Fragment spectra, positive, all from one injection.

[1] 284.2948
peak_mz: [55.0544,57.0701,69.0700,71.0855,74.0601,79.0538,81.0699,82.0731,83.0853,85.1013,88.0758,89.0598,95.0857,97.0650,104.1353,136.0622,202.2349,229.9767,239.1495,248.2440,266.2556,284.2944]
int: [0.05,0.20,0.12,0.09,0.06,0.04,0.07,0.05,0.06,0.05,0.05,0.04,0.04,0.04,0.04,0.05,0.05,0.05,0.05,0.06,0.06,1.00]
ann: ["C4H7+","C4H9+","C5H9+","C5H11+","C3H8NO+","C6H7+","C6H9+",null,"C6H11+","C6H13+","C4H10NO+",null,"C7H11+","C6H9O+",null,null,null,null,null,null,null,"C18H38NO+ precursor"]
Annotation: Ion C18H38NO+, likely [M+H]+ of C18H37NO; structure open. Elutes at 1.7 min.

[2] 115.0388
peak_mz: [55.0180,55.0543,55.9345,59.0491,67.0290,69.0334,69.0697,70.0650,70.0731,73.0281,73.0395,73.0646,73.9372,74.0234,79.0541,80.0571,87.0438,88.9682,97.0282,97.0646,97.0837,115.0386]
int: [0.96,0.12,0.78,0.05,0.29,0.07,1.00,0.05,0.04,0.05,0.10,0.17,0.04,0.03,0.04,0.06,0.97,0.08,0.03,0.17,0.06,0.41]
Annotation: Composition C5H7O3+; not identified further. A better scan would help confirm this. Elutes at 1.9 min.

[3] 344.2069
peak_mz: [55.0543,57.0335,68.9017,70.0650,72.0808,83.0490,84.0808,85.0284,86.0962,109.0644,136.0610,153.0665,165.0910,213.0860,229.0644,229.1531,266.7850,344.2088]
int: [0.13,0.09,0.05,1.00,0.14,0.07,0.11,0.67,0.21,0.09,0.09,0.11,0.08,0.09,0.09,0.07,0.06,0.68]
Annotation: Formula candidates: C17H30NO6+, score 0.75. Under C17H30NO6+: main product ions: 165.0910 C10H13O2+, 109.0644 C7H9O+, 85.0284 C4H5O2+, 83.0490 C5H7O+, 57.0335 C3H5O+, 55.0543 C4H7+. Elutes at 3.4 min.

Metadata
Species: Mus musculus
Instrument: Q Exactive
Project: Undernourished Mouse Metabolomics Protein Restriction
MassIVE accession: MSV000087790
